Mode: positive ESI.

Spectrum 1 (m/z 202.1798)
202.181  33% = C11H24NO2+ precursor | 165.008  8% | 149.029  7% | 146.997  10% | 146.120  4% | 143.022  5% | 134.996  8% | 128.987  16% | 123.115  6% = C9H15+ loss of C2H9NO2 | 116.986  6% | 110.975  10% | 102.092  100% = C5H12NO+ | 100.074  4% = C5H10NO+ | 99.046  7% | 98.977  30% | 97.029  6% | 96.080  4% = C6H10N+ | 96.044  4% | 85.067  15% | 85.030  14% | 84.082  22% = C5H10N+ | 81.070  5% = C6H9+
Call: Tentatively 4-Hydroxy-1-(2-hydroxyethyl)-2,2,6,6-tetramethylpiperidine, CC1(C)CC(O)CC(C)(C)N1CCO (C11H23NO2, [M+H]+). RT 16 s.
Structure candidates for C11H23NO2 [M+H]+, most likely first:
0.51 4-Hydroxy-1-(2-hydroxyethyl)-2,2,6,6-tetramethylpiperidine, CC1(C)CC(O)CC(C)(C)N1CCO
0.49 not listed

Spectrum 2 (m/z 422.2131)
386.193  19% = C17H28N3O7+ loss of 2 H2O | 368.182  37% = C17H26N3O6+ loss of 3 H2O | 350.174  10% | 339.163  19% = C14H27O9+ loss of C3H5N3 | 338.171  78% = C16H24N3O5+ loss of CH8O4 | 333.145  11% = C17H21N2O5+ loss of H11NO4 | 321.145  19% = C16H21N2O5+ | 273.107  12% = C11H17N2O6+ | 248.149  10% = C11H22NO5+ | 231.140  12% | 230.138  100% = C11H20NO4+ | 225.087  32% | 221.128  11% = C12H17N2O2+ | 212.128  39% = C11H18NO3+ | 208.060  16% = C10H10NO4+ | 201.087  17% = C8H13N2O4+ | 196.132  42% = C11H18NO2+ | 194.117  31% = C11H16NO2+ | 164.107  40% = C10H14NO+ | 147.077  28% = C5H11N2O3+ | 130.050  25% = C5H8NO3+ | 86.098  21% = C5H12N+
Call: Ion C17H32N3O9+, likely [M+H]+ of C17H31N3O9; structure open. RT 23 s.

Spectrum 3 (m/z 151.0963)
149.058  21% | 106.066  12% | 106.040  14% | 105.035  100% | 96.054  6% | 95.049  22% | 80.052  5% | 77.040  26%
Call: The ion is C6H15O4+. Much of the strong signal is not assigned to this ion. RT 26 s.

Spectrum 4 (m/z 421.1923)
387.175  62% | 369.166  20% | 340.157  14% | 339.156  74% | 338.170  30% | 230.138  100% = C11H20NO4+ | 225.087  18% = C10H13N2O4+ | 212.127  38% = C11H18NO3+ | 203.066  21% = C7H11N2O5+ | 201.125  27% | 196.133  37% = C11H18NO2+ | 194.117  13% = C11H16NO2+ | 175.071  35% = C6H11N2O4+ | 164.106  50% = C10H14NO+ | 157.059  30% = C6H9N2O3+ | 149.061  21% = C9H9O2+ | 148.061  15% = C5H10NO4+ | 138.056  13% = C7H8NO2+ | 130.051  13% | 128.107  15% = C7H14NO+ | 113.069  15% = C5H9N2O+ | 86.098  46% = C5H12N+
Call: Ion C16H29N4O9+, likely [M+H]+ of C16H28N4O9; structure open. RT 26 s.

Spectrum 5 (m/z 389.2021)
387.171  4% | 272.124  4% = C11H18N3O5+ | 233.074  6% = C8H13N2O6+ | 230.113  7% = C9H16N3O4+ | 219.100  4% | 213.123  23% = C10H17N2O3+ | 201.121  4% | 195.113  7% = C10H15N2O2+ | 187.103  4% | 185.128  46% = C9H17N2O2+ | 177.086  8% = C6H13N2O4+ | 171.078  5% | 167.117  10% = C9H15N2O+ | 159.076  20% = C6H11N2O3+ | 158.136  5% | 157.134  19% = C8H17N2O+ | 139.124  5% = C8H15N2+ | 120.066  5% = C4H10NO3+ | 114.091  100% = C6H12NO+ | 86.097  7% = C5H12N+ | 86.060  7% = C4H8NO+ | 72.083  8%
Call: Ion C16H29N4O7+, likely [M+H]+ of C16H28N4O7; structure open. RT 36 s.

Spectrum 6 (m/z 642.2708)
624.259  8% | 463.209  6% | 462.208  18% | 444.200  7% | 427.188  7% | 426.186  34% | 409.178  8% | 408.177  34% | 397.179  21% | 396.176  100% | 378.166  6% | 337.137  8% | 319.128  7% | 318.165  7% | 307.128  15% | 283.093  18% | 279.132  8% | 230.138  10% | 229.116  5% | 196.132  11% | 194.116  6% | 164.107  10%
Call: Losses from the precursor: C6H12O6 to 462.208. Ranked ion formulas (unconfirmed): C37H40NO9+, score 0.46. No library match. RT 39 s.

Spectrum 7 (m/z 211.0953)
150.062  6% | 149.059  48% = C9H9O2+ (*CCOC(=O)c1ccccc1) | 149.036  3% | 106.037  6% | 105.034  100% = C7H5O+ benzoyl | 95.050  10% = C6H7O+ | 77.041  7%
Call: [M+H]+ of C11H14O4, probably 2-(2-Hydroxyethoxy)ethyl benzoate, O=C(OCCOCCO)c1ccccc1. RT 39 s.
Structure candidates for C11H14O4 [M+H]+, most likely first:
0.75 2-(2-Hydroxyethoxy)ethyl benzoate, O=C(OCCOCCO)c1ccccc1
0.25 not listed

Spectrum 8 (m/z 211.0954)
149.059  48% = C9H9O2+ (*CCOC(=O)c1ccccc1) | 106.038  5% | 105.034  100% = C7H5O+ benzoyl | 95.050  11% = C6H7O+ | 77.039  4% = C6H5+ phenyl
Call: [M+H]+ of C11H14O4, probably 2-(2-Hydroxyethoxy)ethyl benzoate, O=C(OCCOCCO)c1ccccc1. Likely class: Benzene and substituted derivatives. RT 71 s.
Structure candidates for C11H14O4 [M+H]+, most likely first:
0.75 2-(2-Hydroxyethoxy)ethyl benzoate, O=C(OCCOCCO)c1ccccc1
0.25 not listed

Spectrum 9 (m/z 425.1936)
407.186  4% = C17H31N2O7S+ loss of H2O | 292.091  5% | 291.086  25% | 267.116  4% = C9H19N2O7+ | 230.139  10% = C11H20NO4+ | 225.110  13% = C12H17O4+ | 212.123  4% | 207.065  16% = C11H11O4+ | 181.096  7% = C9H13N2O2+ | 180.989  10% | 169.049  4% | 165.053  22% = C9H9O3+ | 162.978  6% | 152.995  8% = C2H5N2O4S+ | 147.043  15% = C9H7O2+ | 139.038  100% = C7H7O3+ | 123.043  36% = C7H7O2+ | 86.096  3%
Call: Ion C17H33N2O8S+, likely [M+H]+ of C17H32N2O8S; structure open. This scan alone may not settle the call. RT 83 s.

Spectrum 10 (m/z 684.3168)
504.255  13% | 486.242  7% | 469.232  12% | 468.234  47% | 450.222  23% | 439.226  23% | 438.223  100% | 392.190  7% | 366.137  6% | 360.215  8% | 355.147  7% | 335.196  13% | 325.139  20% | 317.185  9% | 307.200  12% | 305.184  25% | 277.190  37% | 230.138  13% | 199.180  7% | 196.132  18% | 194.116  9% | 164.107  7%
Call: Losses from the precursor: C6H12O6 to 504.255. Ranked ion formulas (unconfirmed): C33H51NO12P+, score 0.46; C40H46NO9+, score 0.29; C33H50NO14+, score 0.14. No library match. RT 86 s.

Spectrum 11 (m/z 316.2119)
316.212  7% = C16H30NO5+ precursor | 216.122  25% = C10H18NO4+ | 176.092  5% = C7H14NO4+ | 159.065  13% = C7H11O4+ | 150.063  13% | 149.059  100% = C9H9O2+ | 115.039  4% = C5H7O3+ | 106.036  3% | 105.034  34% = C7H5O+
Call: [M+H]+ of C16H29NO5; a weak lead is COC(=O)CCC(=O)OCCN1C(C)(C)CC(O)CC1(C)C or something close to it. This scan alone may not settle the call. RT 92 s.
Structure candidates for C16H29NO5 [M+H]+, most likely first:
0.33 COC(=O)CCC(=O)OCCN1C(C)(C)CC(O)CC1(C)C
0.06 C=C(CC(=O)OC)OOCCN1C(C)(C)CC(O)CC1(C)C
0.04 COC(=O)CCC(=O)OCCN1C(C)(C)CCC(O)C1(C)C
0.57 not listed

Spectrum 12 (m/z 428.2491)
266.145  4% | 265.143  12% | 247.134  6% | 246.142  6% = C10H20N3O4+ | 197.126  8% = C10H17N2O2+ | 184.116  12% | 183.112  100% = C9H15N2O2+ | 181.097  36% = C9H13N2O2+ | 175.073  5% | 170.137  6% | 169.133  51% = C9H17N2O+ | 156.122  6% | 155.117  55% = C8H15N2O+ | 153.102  27% = C8H13N2O+ | 133.060  11% = C4H9N2O3+ | 127.122  14% = C7H15N2+ | 125.107  32% = C7H13N2+ | 105.034  4% | 101.070  4% = C4H9N2O+ | 98.095  8% = C6H12N+ | 86.098  10% | 84.082  5% = C5H10N+
Call: Ion C19H34N5O6+, likely [M+H]+ of C19H33N5O6; structure open. RT 108 s.

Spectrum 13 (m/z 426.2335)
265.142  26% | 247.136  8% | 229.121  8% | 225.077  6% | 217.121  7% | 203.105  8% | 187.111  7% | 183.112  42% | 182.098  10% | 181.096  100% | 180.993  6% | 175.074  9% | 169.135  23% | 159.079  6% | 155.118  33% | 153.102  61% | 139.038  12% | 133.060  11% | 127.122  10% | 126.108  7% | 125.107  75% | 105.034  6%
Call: Small ions: 169.135 C9H17N2O+, 127.122 C7H15N2+. No formula scored well. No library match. RT 111 s.

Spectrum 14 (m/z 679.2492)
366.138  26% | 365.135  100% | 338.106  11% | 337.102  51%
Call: Ranked ion formulas (unconfirmed): C29H43O18+, score 0.15. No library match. RT 117 s.

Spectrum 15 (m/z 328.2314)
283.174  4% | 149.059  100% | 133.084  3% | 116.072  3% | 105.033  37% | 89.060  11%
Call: Small ions: 89.060 C4H9O2+. Ranked ion formulas (unconfirmed): C18H34NO2S+, score 0.41; C21H30NO2+, score 0.16. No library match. RT 124 s.

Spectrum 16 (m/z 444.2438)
284.193  3% | 246.143  6% = C10H20N3O4+ | 233.077  14% | 200.109  6% | 199.107  100% = C9H15N2O3+ | 185.128  5% = C9H17N2O2+ | 181.096  12% = C9H13N2O2+ | 172.115  6% | 171.112  53% = C8H15N2O2+ | 153.100  7% | 144.120  4% | 143.118  37% = C7H15N2O+ | 133.060  18% = C4H9N2O3+ | 125.107  5% = C7H13N2+ | 114.091  33% = C6H12NO+ | 86.097  17% = C5H12N+ | 72.082  4%
Call: Ion C19H34N5O7+, likely [M+H]+ of C19H33N5O7; structure open. RT 129 s.

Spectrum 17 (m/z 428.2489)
386.122  4% | 329.179  5% = C14H25N4O5+ loss of C5H9NO | 316.135  5% | 261.065  6% | 259.025  5% | 233.074  6% = C8H13N2O6+ | 209.077  9% = C6H13N2O6+ | 197.126  9% = C10H17N2O2+ | 184.114  7% | 183.112  100% = C9H15N2O2+ | 170.136  8% | 169.132  38% = C9H17N2O+ | 164.107  4% = C10H14NO+ | 156.122  7% | 155.118  60% = C8H15N2O+ | 133.062  6% | 127.122  13% = C7H15N2+ | 116.071  6% = C5H10NO2+ | 105.031  4% | 101.072  5% = C4H9N2O+ | 98.097  10% = C6H12N+ | 86.098  12%
Call: Ion C19H34N5O6+, likely [M+H]+ of C19H33N5O6; structure open. RT 145 s.

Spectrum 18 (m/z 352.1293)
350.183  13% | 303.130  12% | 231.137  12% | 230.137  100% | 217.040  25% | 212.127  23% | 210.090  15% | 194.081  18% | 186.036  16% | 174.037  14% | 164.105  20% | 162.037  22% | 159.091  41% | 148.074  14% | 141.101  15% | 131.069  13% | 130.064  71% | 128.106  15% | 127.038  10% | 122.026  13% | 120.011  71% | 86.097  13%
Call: Small ions: 86.097 C5H12N+. No formula scored well. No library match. RT 148 s.

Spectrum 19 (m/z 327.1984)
327.196  14% | 325.160  21% | 309.178  16% | 263.136  7% | 261.060  5% | 239.139  36% | 237.123  16% | 223.136  5% | 222.129  7% | 221.127  36% | 219.108  8% | 217.133  8% | 205.130  5% | 193.133  13% | 177.112  7% = C8H17O4+ | 149.062  7% | 133.085  60% = C6H13O3+ | 109.065  5% = C7H9O+ | 107.066  5% | 99.043  6% = C5H7O2+ | 89.061  100% = C4H9O2+ | 87.043  5% = C4H7O2+
Call: Ion formula probably C14H31O8+. Possibly formed in the source. RT 156 s.

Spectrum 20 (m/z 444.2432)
312.191  4% | 284.196  4% = C14H26N3O3+ | 246.145  4% | 200.110  11% | 199.106  100% = C9H15N2O3+ | 185.127  6% = C9H17N2O2+ | 181.095  18% | 172.115  7% | 171.112  64% = C8H15N2O2+ | 153.102  9% = C8H13N2O+ | 144.121  4% | 143.117  37% = C7H15N2O+ | 133.059  20% = C4H9N2O3+ | 125.106  9% = C7H13N2+ | 114.091  33% = C6H12NO+ | 86.096  16% = C5H12N+ | 72.082  4%
Call: Ion C19H34N5O7+, likely [M+H]+ of C19H33N5O7; structure open. RT 159 s.

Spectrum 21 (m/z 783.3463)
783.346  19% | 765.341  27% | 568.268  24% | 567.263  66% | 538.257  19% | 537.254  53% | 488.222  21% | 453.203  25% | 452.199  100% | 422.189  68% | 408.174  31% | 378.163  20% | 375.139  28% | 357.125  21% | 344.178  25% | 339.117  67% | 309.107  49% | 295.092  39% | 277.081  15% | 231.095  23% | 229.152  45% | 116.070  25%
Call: Small ions: 116.070 C5H10NO2+. No formula scored well. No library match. RT 161 s.

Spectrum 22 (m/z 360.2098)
229.113  5% | 211.144  7% = C11H19N2O2+ | 201.118  7% | 201.084  4% = C8H13N2O4+ | 193.132  6% = C11H17N2O+ | 193.051  5% | 164.080  7% | 163.075  100% = C10H11O2+ | 149.059  8% = C9H9O2+ | 132.102  5% = C6H14NO2+ | 123.041  5% | 110.065  4% | 106.037  8% | 105.033  67% = C7H5O+ | 86.098  11% = C5H12N+
Call: Ion C16H30N3O6+, likely [M+H]+ of C16H29N3O6; structure open. This scan alone may not settle the call. RT 168 s.
Structure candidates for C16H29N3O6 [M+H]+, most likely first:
0.08 Leu-Asp-Leu, CC(C)CC(N)C(=O)NC(CC(=O)O)C(=O)NC(CC(C)C)C(=O)O
0.05 Leu-Asp-Ile, CCC(C)C(NC(=O)C(CC(=O)O)NC(=O)C(N)CC(C)C)C(=O)O
0.87 not listed

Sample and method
Source: Homo sapiens
Instrument: maXis
Preparation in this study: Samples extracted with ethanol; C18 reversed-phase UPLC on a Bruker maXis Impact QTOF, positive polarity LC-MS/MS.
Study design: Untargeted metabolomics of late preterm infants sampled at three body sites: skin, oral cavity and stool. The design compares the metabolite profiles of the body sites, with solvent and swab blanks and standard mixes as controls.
Material: feces
Clinical group: healthy late preterm infant
Method: C18 RP-UPLC maXis Impact positive mode
